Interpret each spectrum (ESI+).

dict(SpectrumId="S1", Precursor=490.3272, mzs=[93.0695,109.0978,147.1191,155.0114,173.0206,180.1713,208.2030,318.3146,319.3171,320.3216,322.3065,336.3246,337.3285,353.3033,416.2851,417.2961,472.3143,490.3331], intensities=[5,4,5,15,5,4,4,100,23,4,4,44,10,26,5,6,8,6], ann=["C7H9+","","","","C3H10O6P+","","","C22H40N+ loss of C3H9O6P","","","","C22H42NO+ loss of C3H7O5P","","C22H41O3+ loss of C3H8NO3P","","","","C25H49NO6P+ (precursor)"])
Result: Composition C25H49NO6P+; not identified further. A better scan would help confirm this. It comes off at 7.3 min.

dict(SpectrumId="S2", Precursor=548.2950, mzs=[120.9665,146.9815,184.0723,195.0046,208.9951,268.2979,305.2014,341.3050,342.3080,376.3867,403.2402,443.2579,461.2633,462.2623,478.2603,481.0264,487.2692,548.2941], intensities=[14,27,11,18,9,11,10,78,17,11,10,13,100,23,9,9,17,32], ann=["","C2H5NaO4P+","","","","","","C21H41O3+","","","","","C21H43NaO7P+ loss of C3H5NO2","","","","","C24H48NNaO9P+ (precursor)"])
Result: Likely the lipid LPS 18:0 (C24H48NO9P, [M+Na]+). It comes off at 7.3 min.

dict(SpectrumId="S3", Precursor=780.5892, mzs=[97.0638,184.0725,315.2608,330.2760,337.2714,339.2906,361.2712,362.2719,363.2895,387.2821,389.3042,390.3058,391.3198,392.2929,393.2980,593.5343,639.5708,641.5886], intensities=[9,66,8,11,22,19,29,17,13,31,100,36,10,10,10,8,14,17], ann=["C6H9O+","","","","","C24H37N+•","","","C23H39O3+","","C25H41O3+","","C25H43O3+","C27H38NO+","C24H41O4+","","C43H75O3+ loss of C2H8NO4P",""])
Result: Tentative composition C45H83NO7P+. Likely class: Glycerophospholipids. A better scan would help confirm this. It comes off at 7.1 min.

dict(SpectrumId="S4", Precursor=494.3575, mzs=[81.0717,85.0326,104.1071,117.0755,125.0008,138.1017,166.0615,177.0824,181.0252,183.8741,184.0729,185.0442,185.0730,240.1032,296.9428,322.3109,353.3056,354.3140], intensities=[7,6,34,7,35,6,14,6,6,6,100,5,9,7,6,6,35,11], ann=["","","C5H14NO+","","","","C5H13NO3P+","","C5H10O5P+","","","","","","","","",""])
Result: A weak lead: LPC O-17:1, C25H52NO6P, [M+H]+. A better scan would help confirm this. It comes off at 7.2 min.

dict(SpectrumId="S5", Precursor=512.3943, mzs=[84.0817,98.9782,102.0913,123.1158,124.1189,129.0928,142.0767,149.1301,184.0719,255.2316,256.2345,272.2752,312.2881,313.2908,338.3033,341.2995,469.0672,512.3932], intensities=[4,4,15,21,3,4,4,4,6,68,18,6,100,22,8,5,3,13], ann=["","","C5H12NO+","C9H15+","","","","","","C16H31O2+","","","C19H38NO2+","","","","","C29H54NO6+ (precursor)"])
Result: Tentative composition C29H54NO6+. A better scan would help confirm this. It comes off at 7.4 min.

dict(SpectrumId="S6", Precursor=927.6186, mzs=[292.2977,310.3102,446.3030,464.3115,465.3157,466.3209], intensities=[6,8,12,100,26,4], ann=["","C20H40NO+","","C23H47NO6P+","",""])
Result: Tentative composition C46H93N2O12P2+. This ion alone may not settle the call. It comes off at 7.1 min.

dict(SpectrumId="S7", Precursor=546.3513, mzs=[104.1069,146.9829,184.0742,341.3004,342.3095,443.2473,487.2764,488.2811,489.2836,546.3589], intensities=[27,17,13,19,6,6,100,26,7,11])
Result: Composition C26H54NNaO7P+; not identified further. A better scan would help confirm this. It comes off at 7.5 min.

dict(SpectrumId="S8", Precursor=466.3278, mzs=[83.0936,84.0837,98.9840,100.0771,109.1009,110.0974,111.1169,142.0289,155.0096,292.2999,293.3026,310.3119,311.3169,327.2891,328.2854,390.2791,391.2859,464.3019], intensities=[5,5,29,4,13,8,7,18,23,100,32,25,7,17,8,7,5,7], ann=["","","H4O4P+","","C8H13+","","C8H15+","","C3H8O5P+","C20H38N+ loss of C3H11O6P","","","","C20H39O3+ loss of C3H10NO3P","","","",""])
Result: Likely the lipid LPE O-18:1 (C23H48NO6P, [M+H]+). It comes off at 7.1 min.

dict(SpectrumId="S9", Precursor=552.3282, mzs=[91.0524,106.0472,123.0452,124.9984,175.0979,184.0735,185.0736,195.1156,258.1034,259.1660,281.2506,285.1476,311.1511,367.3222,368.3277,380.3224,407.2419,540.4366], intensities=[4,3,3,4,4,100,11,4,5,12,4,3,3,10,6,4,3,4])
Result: Likely the lipid PS O-20:1 (C26H50NO9P, [M+H]+). It comes off at 7.5 min.

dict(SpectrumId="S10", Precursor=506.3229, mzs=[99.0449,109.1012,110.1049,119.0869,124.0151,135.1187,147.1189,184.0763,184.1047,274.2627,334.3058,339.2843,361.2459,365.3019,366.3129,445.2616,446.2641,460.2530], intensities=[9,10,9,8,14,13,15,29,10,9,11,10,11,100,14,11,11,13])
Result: Composition C25H49NO7P+; not identified further. A better scan would help confirm this. It comes off at 7.0 min.

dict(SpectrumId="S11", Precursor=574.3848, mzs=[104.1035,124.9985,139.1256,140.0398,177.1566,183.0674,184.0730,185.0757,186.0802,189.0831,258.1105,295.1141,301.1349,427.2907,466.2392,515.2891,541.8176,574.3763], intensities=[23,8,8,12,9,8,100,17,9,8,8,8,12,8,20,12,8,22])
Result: Ion C30H57NO7P+, likely [M+H]+ of C30H56NO7P; structure open. It comes off at 7.4 min.

dict(SpectrumId="S12", Precursor=504.3036, mzs=[95.0855,120.9651,164.0091,192.9575,195.0028,290.9342,308.9505,341.3063,342.3063,363.2805,367.3249,381.3008,443.2501,444.2609,461.2626,462.2669,463.2625,478.2338], intensities=[5,9,4,5,28,5,4,39,20,4,4,4,19,4,100,26,9,9], ann=["C7H11+","","","","C3H9NaO6P+","","","","","","","","","","C21H43NaO7P+ loss of C2H5N","","",""])
Result: Likely the lipid LPE 18:0 (C23H48NO7P, [M+Na]+). A better scan would help confirm this. It comes off at 7.4 min.

dict(SpectrumId="S13", Precursor=583.3228, mzs=[95.0873,98.9842,104.1057,138.0252,149.1540,155.0094,155.1774,182.0880,192.9564,195.1154,283.1458,309.1333,309.1727,335.0260,341.3018,342.3093,413.3165,583.3212], intensities=[8,8,14,8,9,100,7,8,8,7,8,7,8,9,70,11,8,8], ann=["","H4O4P+","","","","C3H8O5P+","","","","C15H15+","C15H24O3P+","C16H21O6+","","","","","C24H46O3P+ loss of C3H6O8","C27H52O11P+ (precursor)"])
Result: Tentative composition C27H52O11P+. A better scan would help confirm this. It comes off at 7.1 min.

dict(SpectrumId="S14", Precursor=887.5623, mzs=[123.1161,184.0691,184.1144,203.1813,264.2649,283.0222,341.3052,395.3146,548.5380,549.5454,625.5186,625.5862,627.5329,628.5366,629.5441,630.5491,631.5629,872.6327], intensities=[5,6,4,5,9,7,43,4,16,5,8,4,100,47,46,11,4,5], ann=["C9H15+","","","","","","C21H41O3+","C24H43O4+","","","C41H69O4+","","C41H71O4+","","","","C41H75O4+",""])
Result: Ion C47H84O13P+, likely [M+H]+ of C47H83O13P; structure open. A better scan would help confirm this. It comes off at 7.4 min.

dict(SpectrumId="S15", Precursor=590.3450, mzs=[130.0499,162.0221,163.0190,164.0215,271.2256,295.2444,312.2709,313.2752,340.2657,358.2742,359.2825,398.2703,399.2762,415.2966,443.2951,444.2895,462.2994,515.3168], intensities=[11,34,8,9,8,16,100,21,8,48,9,46,15,29,8,11,8,13], ann=["C5H8NO3+","C5H8NO3S+","","","C16H31O3+","C19H35S+","C19H38NS+","","C20H38NOS+","C23H36NO2+","","C22H40NO3S+ loss of C6H12N2O5","","","","","C22H44N3O5S+ loss of C6H8O3",""])
Result: Ion C28H52N3O8S+, likely [M+H]+ of C28H51N3O8S; structure open. It comes off at 7.1 min.

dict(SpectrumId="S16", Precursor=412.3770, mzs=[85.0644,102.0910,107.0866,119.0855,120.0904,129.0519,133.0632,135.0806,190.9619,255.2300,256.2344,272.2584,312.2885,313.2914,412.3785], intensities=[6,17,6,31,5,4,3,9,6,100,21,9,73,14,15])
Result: Ion C25H50NO3+, likely [M+H]+ of C25H49NO3; structure open. It comes off at 7.2 min.

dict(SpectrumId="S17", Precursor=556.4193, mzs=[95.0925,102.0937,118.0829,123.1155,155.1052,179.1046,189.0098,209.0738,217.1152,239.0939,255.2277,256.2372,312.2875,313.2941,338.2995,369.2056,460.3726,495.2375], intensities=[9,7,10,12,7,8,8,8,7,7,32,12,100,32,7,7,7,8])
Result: Tentative composition C31H58NO7+. A better scan would help confirm this. It comes off at 7.4 min.

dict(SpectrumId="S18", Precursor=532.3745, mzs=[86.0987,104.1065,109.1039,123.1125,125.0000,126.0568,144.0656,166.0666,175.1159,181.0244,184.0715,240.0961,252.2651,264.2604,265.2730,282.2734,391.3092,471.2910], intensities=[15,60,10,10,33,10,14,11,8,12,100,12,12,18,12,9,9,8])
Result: Low-mass fragments fit 144.0656 C6H10NO3+, 104.1065 C5H14NO+. No confident formula. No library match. It comes off at 7.3 min.

dict(SpectrumId="S19", Precursor=534.3897, mzs=[104.1072,105.1105,124.9987,138.0550,184.0725,185.0733,186.0772,258.1120,264.2661,534.3879], intensities=[41,3,17,3,100,3,4,4,7,39], ann=["C5H14NO+","","C2H6O4P+","","","","","","","C28H57NO6P+ (precursor)"])
Result: Ion C28H57NO6P+, likely [M+H]+ of C28H56NO6P; structure open. It comes off at 7.3 min.

dict(SpectrumId="S20", Precursor=492.3424, mzs=[121.0999,124.9998,149.1322,154.9681,172.9617,184.0727,191.1052,241.0763,279.2673,318.3153,319.3250,322.3050,322.3444,323.3093,336.3228,353.3041,354.3036,472.3148], intensities=[8,17,7,7,6,13,12,7,9,24,9,31,10,11,9,100,23,9], ann=["C9H13+","C2H6O4P+","C11H17+","","","","","","C19H35O+","C22H40N+ loss of C3H11O6P","","","","","","C22H41O3+ loss of C3H10NO3P","",""])
Result: A weak lead: LPC O-17:2, C25H50NO6P, [M+H]+. A better scan would help confirm this. It comes off at 7.3 min.

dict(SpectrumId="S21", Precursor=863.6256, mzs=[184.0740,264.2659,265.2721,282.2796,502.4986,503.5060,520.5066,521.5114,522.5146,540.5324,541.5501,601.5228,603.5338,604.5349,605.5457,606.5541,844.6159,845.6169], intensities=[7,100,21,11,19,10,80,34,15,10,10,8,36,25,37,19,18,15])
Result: Composition C46H88NO13+; not identified further. What was isolated is the M+1 isotope of that ion. It comes off at 7.2 min.

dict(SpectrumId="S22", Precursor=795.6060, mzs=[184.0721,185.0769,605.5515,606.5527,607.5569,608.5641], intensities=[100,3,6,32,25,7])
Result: A weak lead: PC O-38:5, C46H84NO7P, [M+H]+. What was isolated is the M+1 isotope of that ion. It comes off at 7.4 min.

dict(SpectrumId="S23", Precursor=496.3750, mzs=[95.0877,104.1051,105.1082,124.9974,129.0473,135.1141,181.0255,184.0736,185.0712,239.1260,240.0963,279.2735,322.3064,353.3036,354.3033,355.3120,494.3567,496.3751], intensities=[6,37,7,12,11,10,12,64,8,9,8,7,22,100,18,18,8,21], ann=["","","","","","","C5H10O5P+","","","","","","","C22H41O3+ loss of C3H14NO3P","","","","C25H55NO6P+ (precursor)"])
Result: A weak lead: LPC O-17:0, C25H54NO6P, [M+H]+. A better scan would help confirm this. It comes off at 7.3 min.

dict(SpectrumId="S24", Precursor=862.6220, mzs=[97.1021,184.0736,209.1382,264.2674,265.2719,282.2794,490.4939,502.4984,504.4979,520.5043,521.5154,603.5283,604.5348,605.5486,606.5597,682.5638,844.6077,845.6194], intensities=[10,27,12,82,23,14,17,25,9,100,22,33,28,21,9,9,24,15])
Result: Composition C46H88NO13+; not identified further. It comes off at 7.0 min.

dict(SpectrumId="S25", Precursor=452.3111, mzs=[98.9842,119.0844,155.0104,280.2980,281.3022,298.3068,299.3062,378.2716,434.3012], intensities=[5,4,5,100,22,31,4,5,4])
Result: Tentative composition C22H47NO6P+. A better scan would help confirm this. It comes off at 7.2 min.

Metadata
Sample origin: Homo sapiens
Acquired on: maXis
Extract: ethyl acetate and methanol
Material: sputum
Clinical group: cystic fibrosis
Method: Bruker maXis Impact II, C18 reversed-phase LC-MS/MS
Study: Longitudinal CF Sputum Samples
Keywords: Cystic Fibrosis
Accession: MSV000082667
